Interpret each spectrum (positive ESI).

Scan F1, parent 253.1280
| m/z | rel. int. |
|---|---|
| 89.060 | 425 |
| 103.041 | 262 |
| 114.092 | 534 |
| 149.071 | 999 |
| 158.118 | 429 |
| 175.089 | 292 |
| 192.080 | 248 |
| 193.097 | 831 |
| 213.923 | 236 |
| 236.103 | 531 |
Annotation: Neutral losses: NH3 to 236.103. Small ions: 89.060 C4H9O2+. Often a marker: 89.060 (polyethylene glycol unit); isomers are possible. Tentative formulas, best first: C11H17N4O3+ (96% of fragment height). The first would be C11H16N4O3 as [M+H]+. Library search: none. It comes off at 1.0 min.

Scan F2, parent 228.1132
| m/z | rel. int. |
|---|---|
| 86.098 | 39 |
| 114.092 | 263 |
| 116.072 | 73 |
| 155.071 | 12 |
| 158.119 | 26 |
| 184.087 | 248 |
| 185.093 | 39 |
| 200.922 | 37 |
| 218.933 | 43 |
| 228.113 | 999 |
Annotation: Tentative composition C11H15N3NaO+. Another ion of the same compound would help confirm this. It comes off at 1.1 min.

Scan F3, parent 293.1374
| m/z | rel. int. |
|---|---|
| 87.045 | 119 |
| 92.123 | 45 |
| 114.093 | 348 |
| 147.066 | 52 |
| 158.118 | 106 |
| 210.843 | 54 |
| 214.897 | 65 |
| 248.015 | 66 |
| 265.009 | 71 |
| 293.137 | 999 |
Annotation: Tentative composition C12H17N6O3+. Another ion of the same compound would help confirm this. It comes off at 1.1 min.

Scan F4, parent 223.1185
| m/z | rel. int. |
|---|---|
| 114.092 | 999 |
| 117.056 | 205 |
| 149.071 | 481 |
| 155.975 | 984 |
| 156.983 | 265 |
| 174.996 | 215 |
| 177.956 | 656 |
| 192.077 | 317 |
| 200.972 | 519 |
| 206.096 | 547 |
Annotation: Neutral losses: CH5N to 192.077. Tentative composition C10H15N4O2+. Much of the strong signal is not assigned to this ion. It comes off at 1.1 min.

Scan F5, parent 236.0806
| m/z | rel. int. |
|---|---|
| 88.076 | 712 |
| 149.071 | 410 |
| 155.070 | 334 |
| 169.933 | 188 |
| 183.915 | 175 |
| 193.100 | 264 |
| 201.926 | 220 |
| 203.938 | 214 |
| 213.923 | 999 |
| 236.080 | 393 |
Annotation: Small ions: 88.076 C4H10NO+. Formula: undetermined. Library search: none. It comes off at 1.1 min.

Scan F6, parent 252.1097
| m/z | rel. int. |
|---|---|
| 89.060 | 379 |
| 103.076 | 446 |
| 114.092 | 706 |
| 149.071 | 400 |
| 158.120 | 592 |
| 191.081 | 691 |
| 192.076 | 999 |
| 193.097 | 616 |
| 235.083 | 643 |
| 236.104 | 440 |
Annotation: Neutral losses: NH3 to 235.083. Peaks explained: 192.076 C9H10N3O2+, 114.092 C6H12NO+. Likely formula C10H13N5O3 ([M+H]+, ion C10H14N5O3+). It comes off at 1.1 min.

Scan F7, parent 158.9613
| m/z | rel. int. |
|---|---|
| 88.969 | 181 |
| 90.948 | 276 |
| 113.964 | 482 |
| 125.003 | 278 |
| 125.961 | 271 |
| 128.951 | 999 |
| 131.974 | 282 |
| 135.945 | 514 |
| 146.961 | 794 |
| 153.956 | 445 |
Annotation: Reads as inorganic or metal-containing ion. It comes off at 1.1 min.

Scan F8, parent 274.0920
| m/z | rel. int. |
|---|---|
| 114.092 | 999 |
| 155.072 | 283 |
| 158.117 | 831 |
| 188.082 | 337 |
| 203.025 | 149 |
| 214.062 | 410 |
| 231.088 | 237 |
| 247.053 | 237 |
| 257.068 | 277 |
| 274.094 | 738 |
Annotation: Neutral losses: NH3 to 257.068, HNCO to 231.088. Likely formula C10H13N5O3 ([M+Na]+, ion C10H13N5NaO3+). Another ion of the same compound would help confirm this. It comes off at 1.1 min.

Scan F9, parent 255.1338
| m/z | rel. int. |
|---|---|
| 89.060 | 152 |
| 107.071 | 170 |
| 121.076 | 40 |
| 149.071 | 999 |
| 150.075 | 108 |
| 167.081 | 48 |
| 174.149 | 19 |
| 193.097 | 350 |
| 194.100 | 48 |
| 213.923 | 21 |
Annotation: Tentatively Cc1ccc(NC(=O)OCCOCCO)cc1N or a related isomer (C12H18N2O4, [M+H]+). Class: Benzene and substituted derivatives. It comes off at 1.1 min.
Candidates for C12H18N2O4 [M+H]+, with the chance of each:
- Cc1ccc(NC(=O)OCCOCCO)cc1N 0.39
- Cc1ccc(N)cc1NC(=O)OCCOCCO 0.21
- Cc1c(N)cccc1NC(=O)OCCOCCO 0.15
- something else 0.25

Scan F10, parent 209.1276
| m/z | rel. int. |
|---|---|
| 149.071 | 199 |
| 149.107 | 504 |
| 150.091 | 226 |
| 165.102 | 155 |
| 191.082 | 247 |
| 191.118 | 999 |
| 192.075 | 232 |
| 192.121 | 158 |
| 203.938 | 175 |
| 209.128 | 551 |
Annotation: Neutral losses: H2O to 191.118, C2H4O2 to 149.107. Fragment formulas: 191.118 C11H15N2O+, 150.091 C9H12NO+, 149.107 C9H13N2+. Tentative composition C11H17N2O2+. It comes off at 1.2 min.

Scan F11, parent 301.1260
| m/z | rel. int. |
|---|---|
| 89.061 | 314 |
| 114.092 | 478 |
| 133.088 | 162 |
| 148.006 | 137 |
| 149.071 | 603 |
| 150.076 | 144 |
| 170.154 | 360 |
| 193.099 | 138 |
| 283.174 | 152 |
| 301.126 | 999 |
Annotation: Tentative composition C13H18N4NaO3+. Another ion of the same compound would help confirm this. It comes off at 1.2 min.

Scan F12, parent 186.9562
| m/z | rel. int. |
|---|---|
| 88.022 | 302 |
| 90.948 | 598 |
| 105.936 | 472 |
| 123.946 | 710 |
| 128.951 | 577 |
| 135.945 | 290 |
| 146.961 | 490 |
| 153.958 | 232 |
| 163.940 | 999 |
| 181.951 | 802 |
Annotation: Reads as inorganic or metal-containing ion. It comes off at 1.2 min.

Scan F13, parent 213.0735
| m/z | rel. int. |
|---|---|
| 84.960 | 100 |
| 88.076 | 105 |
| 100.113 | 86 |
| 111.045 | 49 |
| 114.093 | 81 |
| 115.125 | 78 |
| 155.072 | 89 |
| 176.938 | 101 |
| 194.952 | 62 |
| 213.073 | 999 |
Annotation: Tentative composition C8H14NaO5+. This scan alone may not settle the call. It comes off at 1.2 min.

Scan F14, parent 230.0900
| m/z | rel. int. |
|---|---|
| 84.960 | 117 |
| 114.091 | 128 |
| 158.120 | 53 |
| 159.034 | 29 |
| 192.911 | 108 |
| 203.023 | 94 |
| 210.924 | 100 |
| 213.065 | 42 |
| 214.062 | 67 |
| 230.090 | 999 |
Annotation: Neutral losses: NH3 to 213.065. The ion is C10H13N3NaO2+. Another ion of the same compound would help confirm this. It comes off at 1.3 min.

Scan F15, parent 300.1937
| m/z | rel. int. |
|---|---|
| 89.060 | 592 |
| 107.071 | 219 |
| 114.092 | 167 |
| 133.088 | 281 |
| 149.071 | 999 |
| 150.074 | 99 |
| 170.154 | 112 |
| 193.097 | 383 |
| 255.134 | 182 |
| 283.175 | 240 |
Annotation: Tentative composition C14H26N3O4+. This scan alone may not settle the call. It comes off at 1.3 min.

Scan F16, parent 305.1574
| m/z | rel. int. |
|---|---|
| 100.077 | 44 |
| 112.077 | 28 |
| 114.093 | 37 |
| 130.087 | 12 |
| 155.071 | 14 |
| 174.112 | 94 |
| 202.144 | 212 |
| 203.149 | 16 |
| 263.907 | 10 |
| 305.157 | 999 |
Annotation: Tentative composition C12H26NaO7+. This scan alone may not settle the call. It comes off at 1.3 min.

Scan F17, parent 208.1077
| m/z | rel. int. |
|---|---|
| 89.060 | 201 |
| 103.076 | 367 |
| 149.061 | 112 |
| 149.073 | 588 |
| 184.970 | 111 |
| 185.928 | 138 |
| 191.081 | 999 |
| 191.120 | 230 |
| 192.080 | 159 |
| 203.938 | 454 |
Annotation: Neutral losses: NH3 to 191.081. Tentative composition C10H14N3O2+. It comes off at 1.3 min.

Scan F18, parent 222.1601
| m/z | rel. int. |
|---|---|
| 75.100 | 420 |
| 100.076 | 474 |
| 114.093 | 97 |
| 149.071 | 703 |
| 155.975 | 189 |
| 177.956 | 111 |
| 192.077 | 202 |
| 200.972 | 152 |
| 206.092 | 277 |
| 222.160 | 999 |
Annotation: Likely formula C12H19N3O ([M+H]+, ion C12H20N3O+). It comes off at 1.3 min.

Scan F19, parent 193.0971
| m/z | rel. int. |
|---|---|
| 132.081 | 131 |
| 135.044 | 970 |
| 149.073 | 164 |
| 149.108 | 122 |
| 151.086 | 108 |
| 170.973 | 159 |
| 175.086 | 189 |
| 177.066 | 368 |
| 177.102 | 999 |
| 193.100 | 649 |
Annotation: Neutral losses: H2O to 175.086, C2H2O to 151.086, CO2 to 149.108. Main product ions: 177.066 C9H9N2O2+, 175.086 C10H11N2O+, 149.073 C8H9N2O+, 135.044 C8H7O2+. The ion is C10H13N2O2+. It comes off at 1.3 min.

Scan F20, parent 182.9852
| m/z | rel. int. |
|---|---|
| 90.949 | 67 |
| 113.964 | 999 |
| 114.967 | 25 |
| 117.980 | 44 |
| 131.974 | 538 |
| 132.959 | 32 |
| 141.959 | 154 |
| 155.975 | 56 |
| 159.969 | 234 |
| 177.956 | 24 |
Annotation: Reads as inorganic or metal-containing ion. It comes off at 1.4 min.

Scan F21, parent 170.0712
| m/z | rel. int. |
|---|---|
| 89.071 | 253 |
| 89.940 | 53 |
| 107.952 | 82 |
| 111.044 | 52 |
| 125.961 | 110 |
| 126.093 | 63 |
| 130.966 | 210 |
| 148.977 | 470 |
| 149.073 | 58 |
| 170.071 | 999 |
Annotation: Small ions: 89.071 C3H9N2O+. Formula: undetermined. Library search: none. It comes off at 1.4 min.

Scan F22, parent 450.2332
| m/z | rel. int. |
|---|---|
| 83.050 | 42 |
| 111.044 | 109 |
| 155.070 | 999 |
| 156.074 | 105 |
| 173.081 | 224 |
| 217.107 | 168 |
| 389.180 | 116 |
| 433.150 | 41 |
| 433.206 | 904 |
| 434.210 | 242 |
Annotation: Neutral losses: NH3 to 433.206. Likely 1,4,7,14,17,20-hexaoxacyclohexacosane-8,13,21,26-tetrone, O=C1CCCCC(=O)OCCOCCOC(=O)CCCCC(=O)OCCOCCO1 (C20H32O10, [M+NH4]+). Class: Carboxylic acids and derivatives. It comes off at 1.4 min.
Candidates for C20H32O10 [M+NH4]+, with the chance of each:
- 1,4,7,14,17,20-hexaoxacyclohexacosane-8,13,21,26-tetrone, O=C1CCCCC(=O)OCCOCCOC(=O)CCCCC(=O)OCCOCCO1 0.74
- something else 0.26

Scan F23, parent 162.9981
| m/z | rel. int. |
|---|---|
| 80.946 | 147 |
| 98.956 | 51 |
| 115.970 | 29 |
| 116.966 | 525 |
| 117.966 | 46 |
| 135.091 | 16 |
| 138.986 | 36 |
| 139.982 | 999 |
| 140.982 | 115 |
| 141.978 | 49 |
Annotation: Reads as inorganic or metal-containing ion. It comes off at 1.4 min.

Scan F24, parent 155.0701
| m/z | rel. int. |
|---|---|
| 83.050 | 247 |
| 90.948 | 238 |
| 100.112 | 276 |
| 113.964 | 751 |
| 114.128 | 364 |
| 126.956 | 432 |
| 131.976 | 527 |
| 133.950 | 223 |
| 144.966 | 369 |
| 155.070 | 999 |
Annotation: Tentative composition C8H11O3+. Much of the strong signal is not assigned to this ion. It comes off at 1.4 min.

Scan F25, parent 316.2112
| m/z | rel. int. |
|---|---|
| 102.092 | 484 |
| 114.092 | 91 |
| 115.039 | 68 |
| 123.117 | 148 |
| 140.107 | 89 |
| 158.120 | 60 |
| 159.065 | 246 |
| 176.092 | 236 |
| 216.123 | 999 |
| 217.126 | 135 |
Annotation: [M+H]+ of C16H29NO5; best candidate, uncertain: COC(=O)CCC(=O)OCCN1C(C)(C)CC(O)CC1(C)C. It comes off at 1.4 min.
Candidates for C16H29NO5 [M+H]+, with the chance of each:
- COC(=O)CCC(=O)OCCN1C(C)(C)CC(O)CC1(C)C 0.63
- C=C(CC(=O)OC)OOCCN1C(C)(C)CC(O)CC1(C)C 0.06
- COC(=O)CCC(=O)OCCN1C(C)(C)CCC(O)C1(C)C 0.03
- something else 0.28

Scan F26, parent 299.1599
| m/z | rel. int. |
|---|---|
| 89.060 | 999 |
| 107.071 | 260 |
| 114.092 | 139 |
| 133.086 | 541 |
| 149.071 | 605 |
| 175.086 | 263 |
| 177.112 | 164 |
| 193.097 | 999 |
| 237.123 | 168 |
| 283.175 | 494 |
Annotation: Tentative composition C14H23N2O5+. This scan alone may not settle the call. It comes off at 1.4 min.

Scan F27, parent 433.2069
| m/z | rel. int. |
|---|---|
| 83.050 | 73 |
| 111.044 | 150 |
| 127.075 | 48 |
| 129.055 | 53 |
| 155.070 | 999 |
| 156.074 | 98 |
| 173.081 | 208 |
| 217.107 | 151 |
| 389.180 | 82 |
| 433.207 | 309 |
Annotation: [M+H]+ of C20H32O10; best candidate, uncertain: 1,4,7,14,17,20-hexaoxacyclohexacosane-8,13,21,26-tetrone, O=C1CCCCC(=O)OCCOCCOC(=O)CCCCC(=O)OCCOCCO1. Class: Carboxylic acids and derivatives. It comes off at 1.4 min.
Candidates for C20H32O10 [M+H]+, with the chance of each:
- 1,4,7,14,17,20-hexaoxacyclohexacosane-8,13,21,26-tetrone, O=C1CCCCC(=O)OCCOCCOC(=O)CCCCC(=O)OCCOCCO1 0.67
- something else 0.33

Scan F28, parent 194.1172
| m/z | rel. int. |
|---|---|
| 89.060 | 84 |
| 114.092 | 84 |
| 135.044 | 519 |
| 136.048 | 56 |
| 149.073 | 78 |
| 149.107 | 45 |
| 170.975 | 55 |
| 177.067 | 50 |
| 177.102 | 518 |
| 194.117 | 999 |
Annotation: Neutral losses: C3H9N to 135.044. The ion is C11H16NO2+. It comes off at 1.4 min.

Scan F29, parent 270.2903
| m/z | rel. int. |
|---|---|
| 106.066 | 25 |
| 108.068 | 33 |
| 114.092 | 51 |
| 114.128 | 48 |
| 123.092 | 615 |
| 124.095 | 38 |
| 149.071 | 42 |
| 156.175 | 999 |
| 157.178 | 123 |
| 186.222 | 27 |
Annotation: Tentative composition C16H36N3+. It comes off at 1.5 min.

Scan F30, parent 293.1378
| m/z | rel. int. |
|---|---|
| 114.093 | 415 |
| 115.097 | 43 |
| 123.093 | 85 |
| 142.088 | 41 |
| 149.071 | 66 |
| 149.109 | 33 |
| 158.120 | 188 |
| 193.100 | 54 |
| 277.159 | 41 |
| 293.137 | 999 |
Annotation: Likely formula C15H18N4O ([M+Na]+, ion C15H18N4NaO+). Another ion of the same compound would help confirm this. It comes off at 1.5 min.

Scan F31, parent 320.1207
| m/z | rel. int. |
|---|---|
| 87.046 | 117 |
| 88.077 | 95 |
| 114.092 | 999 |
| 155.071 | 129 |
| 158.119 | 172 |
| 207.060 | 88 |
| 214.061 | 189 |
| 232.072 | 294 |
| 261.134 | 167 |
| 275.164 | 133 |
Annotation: Small ions: 88.077 C4H10NO+, 87.046 C4H7O2+. Formula: undetermined. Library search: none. It comes off at 1.5 min.

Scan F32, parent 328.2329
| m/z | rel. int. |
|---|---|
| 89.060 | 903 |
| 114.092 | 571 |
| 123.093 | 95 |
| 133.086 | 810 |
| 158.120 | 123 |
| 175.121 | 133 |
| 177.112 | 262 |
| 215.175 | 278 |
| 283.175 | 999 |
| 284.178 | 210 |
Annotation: Neutral losses: C2H7N to 283.175. Assigned ions: 283.175 C12H27O7+, 177.112 C8H17O4+, 133.086 C6H13O3+, 89.060 C4H9O2+. Tentative composition C14H34NO7+. Class: Organooxygen compounds. It comes off at 1.6 min.

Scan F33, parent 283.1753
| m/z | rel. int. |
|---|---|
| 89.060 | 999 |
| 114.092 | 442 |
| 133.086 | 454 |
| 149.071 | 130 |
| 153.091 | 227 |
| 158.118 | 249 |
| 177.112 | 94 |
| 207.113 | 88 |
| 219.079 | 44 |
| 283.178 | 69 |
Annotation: [M+H]+ of C12H26O7; best candidate, uncertain: Hexaethylene glycol, OCCOCCOCCOCCOCCOCCO. Class: Organooxygen compounds. It comes off at 1.6 min.
Candidates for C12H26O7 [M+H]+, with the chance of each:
- Hexaethylene glycol, OCCOCCOCCOCCOCCOCCO 0.65
- something else 0.35

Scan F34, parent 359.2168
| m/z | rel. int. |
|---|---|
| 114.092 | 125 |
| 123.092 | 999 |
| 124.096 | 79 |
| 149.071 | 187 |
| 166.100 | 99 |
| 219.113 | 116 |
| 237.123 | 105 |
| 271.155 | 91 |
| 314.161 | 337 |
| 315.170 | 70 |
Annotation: Neutral losses: C2H7N to 314.161. Tentative formulas, best first: C17H31N2O6+ (91% of fragment height). The first would be C17H30N2O6 as [M+H]+. Assuming C17H31N2O6+: fragments: 314.161 C15H24NO6+, 123.092 C7H11N2+. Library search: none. It comes off at 1.6 min.

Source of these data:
Species: Homo sapiens
Acquired on: Q Exactive
Preparation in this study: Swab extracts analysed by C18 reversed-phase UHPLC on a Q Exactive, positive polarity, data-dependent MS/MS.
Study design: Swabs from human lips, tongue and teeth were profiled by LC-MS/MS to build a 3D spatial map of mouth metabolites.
Material: mouth swab
Method: C18 RP-UHPLC, Q Exactive, positive mode
Project: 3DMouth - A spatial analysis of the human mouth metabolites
Tags: Human, Swab, Mouth, Teeth
